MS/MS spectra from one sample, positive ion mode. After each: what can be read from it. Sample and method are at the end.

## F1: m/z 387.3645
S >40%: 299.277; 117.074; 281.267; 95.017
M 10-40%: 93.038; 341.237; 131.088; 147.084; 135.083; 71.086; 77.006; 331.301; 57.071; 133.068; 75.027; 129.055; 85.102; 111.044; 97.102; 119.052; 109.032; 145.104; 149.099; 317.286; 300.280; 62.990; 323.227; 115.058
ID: Fragments with one fitting formula: 129.055 C6H9O3+, 85.102 C6H13+, 71.086 C5H11+. No formula scored well. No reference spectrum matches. RT = 18.2 min Collision energy 30.

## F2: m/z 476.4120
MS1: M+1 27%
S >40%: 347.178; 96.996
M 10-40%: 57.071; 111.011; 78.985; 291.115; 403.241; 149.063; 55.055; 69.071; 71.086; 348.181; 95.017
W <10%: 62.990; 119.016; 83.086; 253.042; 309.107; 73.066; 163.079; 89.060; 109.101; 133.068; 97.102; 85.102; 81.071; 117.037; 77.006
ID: Fragments with one fitting formula: 109.101 C8H13+, 89.060 C4H9O2+, 71.086 C5H11+. No formula scored well. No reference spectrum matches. RT = 18.2 min Collision energy 30.

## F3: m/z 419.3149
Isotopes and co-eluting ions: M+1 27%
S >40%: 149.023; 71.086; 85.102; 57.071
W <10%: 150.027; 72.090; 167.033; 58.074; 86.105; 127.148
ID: Fragments with one fitting formula: 85.102 C6H13+, 71.086 C5H11+. No formula scored well. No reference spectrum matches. RT = 18.2 min Collision energy 30.

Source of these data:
Organism: Homo sapiens
Mass spectrometer: Agilent 6545 QTOF
Run details: material: breast cancer cells; genotype: control (empty vector); extract: 80% methanol; strain: MDA-MB-231; chromatography: Reversed phase; Agilent InfityLab Poroshell 120 SB-C18 (100 x 2.1mm, 2.7um)
Project: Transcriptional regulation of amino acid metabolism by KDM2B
